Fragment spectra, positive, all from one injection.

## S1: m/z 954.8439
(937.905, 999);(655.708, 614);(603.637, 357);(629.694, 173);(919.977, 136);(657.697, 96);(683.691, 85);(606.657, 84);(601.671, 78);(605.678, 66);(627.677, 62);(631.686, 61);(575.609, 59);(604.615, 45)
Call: Tentative composition C61H112NO6+. A better scan would help confirm this. tR 1699 s.

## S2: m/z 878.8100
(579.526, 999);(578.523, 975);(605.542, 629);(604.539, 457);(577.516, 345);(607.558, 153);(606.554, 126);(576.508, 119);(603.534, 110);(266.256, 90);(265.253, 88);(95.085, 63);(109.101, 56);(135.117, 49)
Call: Tentative composition C55H106NO6+. What was isolated is the M+2 isotope of that ion. tR 1700 s.

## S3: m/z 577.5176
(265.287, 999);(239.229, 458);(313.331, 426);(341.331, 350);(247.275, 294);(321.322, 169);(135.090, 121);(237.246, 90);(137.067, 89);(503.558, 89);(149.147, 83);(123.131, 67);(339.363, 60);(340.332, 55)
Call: Tentative composition C37H69O4+. A better scan would help confirm this. tR 1701 s.

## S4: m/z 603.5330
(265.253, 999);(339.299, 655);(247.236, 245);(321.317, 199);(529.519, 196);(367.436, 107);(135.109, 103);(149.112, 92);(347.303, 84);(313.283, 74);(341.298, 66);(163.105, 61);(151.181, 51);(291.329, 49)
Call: Tentative composition C39H71O4+. tR 1701 s.

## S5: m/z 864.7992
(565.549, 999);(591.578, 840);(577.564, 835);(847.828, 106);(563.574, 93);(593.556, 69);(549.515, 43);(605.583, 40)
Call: Tentative composition C54H106NO6+. A better scan would help confirm this. tR 1703 s.

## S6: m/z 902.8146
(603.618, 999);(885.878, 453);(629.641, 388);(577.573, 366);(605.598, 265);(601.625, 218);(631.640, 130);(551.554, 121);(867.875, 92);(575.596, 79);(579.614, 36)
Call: Ion formula C57H108NO6+; adduct and structure open. tR 1705 s.

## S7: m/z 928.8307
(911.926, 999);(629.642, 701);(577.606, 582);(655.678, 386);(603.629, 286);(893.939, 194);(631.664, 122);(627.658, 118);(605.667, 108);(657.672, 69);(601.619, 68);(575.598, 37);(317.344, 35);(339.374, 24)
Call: Tentative composition C59H110NO6+. tR 1705 s.

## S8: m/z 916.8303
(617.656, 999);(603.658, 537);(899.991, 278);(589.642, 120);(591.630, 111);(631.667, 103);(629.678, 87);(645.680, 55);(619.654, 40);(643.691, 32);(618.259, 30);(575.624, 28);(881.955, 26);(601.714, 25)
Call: Tentative composition C58H110NO6+. tR 1707 s.

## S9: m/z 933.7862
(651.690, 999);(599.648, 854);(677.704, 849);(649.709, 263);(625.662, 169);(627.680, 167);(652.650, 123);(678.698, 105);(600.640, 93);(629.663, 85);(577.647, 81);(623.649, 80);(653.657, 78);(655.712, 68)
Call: Tentative composition C59H106NaO6+. A better scan would help confirm this. tR 1707 s.

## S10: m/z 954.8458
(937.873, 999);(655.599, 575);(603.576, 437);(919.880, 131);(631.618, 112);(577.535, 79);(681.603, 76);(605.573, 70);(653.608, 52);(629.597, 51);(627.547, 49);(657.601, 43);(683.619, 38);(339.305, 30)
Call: Tentative composition C61H112NO6+. Much of the strong signal is not assigned to this ion. tR 1709 s.

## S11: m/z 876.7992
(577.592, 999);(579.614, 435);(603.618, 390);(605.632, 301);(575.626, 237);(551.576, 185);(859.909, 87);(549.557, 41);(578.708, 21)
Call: Ion formula C55H106NO6+; adduct and structure open. A better scan would help confirm this. tR 1709 s.

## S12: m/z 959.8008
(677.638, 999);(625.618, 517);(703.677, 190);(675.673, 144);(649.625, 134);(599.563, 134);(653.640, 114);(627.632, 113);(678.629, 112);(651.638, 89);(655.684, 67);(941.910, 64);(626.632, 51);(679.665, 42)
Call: Tentative composition C61H108NaO6+. This ion alone may not settle the call. tR 1710 s.

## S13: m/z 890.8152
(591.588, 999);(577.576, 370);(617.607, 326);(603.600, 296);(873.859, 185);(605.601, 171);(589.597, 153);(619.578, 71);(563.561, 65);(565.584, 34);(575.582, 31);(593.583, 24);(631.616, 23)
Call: Tentative composition C56H108NO6+. A better scan would help confirm this. tR 1711 s.

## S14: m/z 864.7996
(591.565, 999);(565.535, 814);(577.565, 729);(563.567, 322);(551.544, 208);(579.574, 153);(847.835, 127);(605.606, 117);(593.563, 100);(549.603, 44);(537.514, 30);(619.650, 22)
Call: Tentative composition C54H106NO6+. A better scan would help confirm this. tR 1711 s.

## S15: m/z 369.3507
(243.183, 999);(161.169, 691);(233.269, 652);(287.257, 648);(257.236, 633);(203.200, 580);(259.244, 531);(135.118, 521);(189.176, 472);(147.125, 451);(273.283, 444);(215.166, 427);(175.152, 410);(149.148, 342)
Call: Ion formula C27H45+; adduct and structure open. A better scan would help confirm this. Much of the strong signal is not assigned to this ion. tR 1712 s.

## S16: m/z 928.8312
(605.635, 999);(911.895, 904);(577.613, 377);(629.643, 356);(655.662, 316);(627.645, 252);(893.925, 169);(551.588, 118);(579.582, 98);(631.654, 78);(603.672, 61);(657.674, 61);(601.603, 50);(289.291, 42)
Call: Tentative composition C59H110NO6+. tR 1713 s.

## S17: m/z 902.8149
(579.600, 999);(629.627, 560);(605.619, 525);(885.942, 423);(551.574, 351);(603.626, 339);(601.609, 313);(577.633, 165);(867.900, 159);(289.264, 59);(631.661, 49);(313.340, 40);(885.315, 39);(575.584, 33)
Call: Ion formula C57H108NO6+; adduct and structure open. tR 1714 s.

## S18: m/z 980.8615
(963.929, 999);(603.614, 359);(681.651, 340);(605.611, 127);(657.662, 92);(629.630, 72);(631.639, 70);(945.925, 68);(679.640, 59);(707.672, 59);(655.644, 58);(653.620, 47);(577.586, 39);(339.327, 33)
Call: Tentative composition C63H114NO6+. A better scan would help confirm this. Much of the strong signal is not assigned to this ion. tR 1716 s.

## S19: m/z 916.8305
(617.572, 999) = C37H77O6+;(603.559, 499) = C39H73NO3+•;(899.822, 479);(643.609, 221);(591.577, 200);(631.597, 162);(629.606, 154) = C39H81O5+;(615.613, 146);(589.560, 137);(577.546, 122);(605.592, 114);(619.578, 108);(645.599, 101);(881.845, 78)
Call: Tentative composition C58H110NO6+. Class: Glycerolipids. tR 1716 s.

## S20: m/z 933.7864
(933.789, 999) = C59H106NaO6+ (precursor);(627.534, 126);(649.517, 116) = C41H70NaO4+;(651.533, 88);(605.551, 86) = C39H73O4+;(677.548, 57) = C43H74NaO4+;(628.537, 39);(650.521, 38);(629.551, 38) = C41H73O4+;(652.536, 31);(655.566, 28);(606.554, 25);(339.290, 22) = C21H39O3+;(678.552, 22)
Call: Tentative composition C59H106NaO6+. tR 1716 s.

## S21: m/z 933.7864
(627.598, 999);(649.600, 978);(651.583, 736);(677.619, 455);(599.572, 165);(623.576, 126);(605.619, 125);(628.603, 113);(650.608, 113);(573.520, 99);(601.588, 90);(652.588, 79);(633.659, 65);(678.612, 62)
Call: Tentative composition C59H106NaO6+. A better scan would help confirm this. tR 1716 s.

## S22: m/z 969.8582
(670.586, 999);(95.085, 485) = C7H11+;(669.582, 402) = C44H77O4+;(121.101, 334) = C9H13+;(618.554, 325);(604.541, 316);(109.101, 308) = C8H13+;(135.117, 261) = C10H15+;(93.070, 230) = C7H9+;(603.534, 227) = C39H71O4+;(265.253, 206) = C18H33O+;(97.101, 205) = C7H13+;(656.569, 186);(642.550, 178)
Call: Tentative composition C61H113N2O6+. This ion alone may not settle the call. tR 1716 s.

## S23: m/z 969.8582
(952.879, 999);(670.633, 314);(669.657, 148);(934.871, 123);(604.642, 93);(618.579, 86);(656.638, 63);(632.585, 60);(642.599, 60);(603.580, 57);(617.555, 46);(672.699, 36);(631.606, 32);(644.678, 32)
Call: Tentative composition C61H113N2O6+. This ion alone may not settle the call. Much of the strong signal is not assigned to this ion. tR 1716 s.

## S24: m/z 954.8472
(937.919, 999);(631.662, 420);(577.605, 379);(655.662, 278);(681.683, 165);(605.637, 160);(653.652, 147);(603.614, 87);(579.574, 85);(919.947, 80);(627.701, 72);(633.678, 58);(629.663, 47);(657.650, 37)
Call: Tentative composition C61H112NO6+. A better scan would help confirm this. tR 1718 s.

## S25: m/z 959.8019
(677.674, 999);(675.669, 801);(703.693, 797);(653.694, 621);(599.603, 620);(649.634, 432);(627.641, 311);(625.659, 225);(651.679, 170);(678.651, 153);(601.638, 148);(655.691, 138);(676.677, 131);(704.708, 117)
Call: Ion formula C61H108NaO6+; adduct and structure open. This ion alone may not settle the call. tR 1718 s.

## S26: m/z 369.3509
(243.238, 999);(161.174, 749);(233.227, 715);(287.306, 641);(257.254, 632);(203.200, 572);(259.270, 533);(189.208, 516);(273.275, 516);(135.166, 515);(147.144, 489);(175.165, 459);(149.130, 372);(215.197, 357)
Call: Tentative composition C27H45+. A better scan would help confirm this. Much of the strong signal is not assigned to this ion. tR 1720 s.

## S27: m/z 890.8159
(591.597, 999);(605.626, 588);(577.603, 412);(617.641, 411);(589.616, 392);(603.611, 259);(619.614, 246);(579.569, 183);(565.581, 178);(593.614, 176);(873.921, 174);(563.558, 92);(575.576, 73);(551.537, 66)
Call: Tentative composition C56H108NO6+. tR 1721 s.

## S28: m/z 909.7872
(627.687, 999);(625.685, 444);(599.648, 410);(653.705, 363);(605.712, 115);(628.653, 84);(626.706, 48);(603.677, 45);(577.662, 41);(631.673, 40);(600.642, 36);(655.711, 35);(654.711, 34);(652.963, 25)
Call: Ion formula C57H106NaO6+; adduct and structure open. A better scan would help confirm this. tR 1723 s.

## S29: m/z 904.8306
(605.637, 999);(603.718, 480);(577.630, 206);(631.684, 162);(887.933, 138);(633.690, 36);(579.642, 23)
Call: Tentative composition C57H110NO6+. tR 1730 s.

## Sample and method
Source: Homo sapiens
Instrument: LTQ Orbitrap Velos
Treatment: Ebola virus infection
Extract: chloroform/methanol lipid phase (MPLEx)
Material: hepatocarcinoma cell line cells
Time: 24 h
Method: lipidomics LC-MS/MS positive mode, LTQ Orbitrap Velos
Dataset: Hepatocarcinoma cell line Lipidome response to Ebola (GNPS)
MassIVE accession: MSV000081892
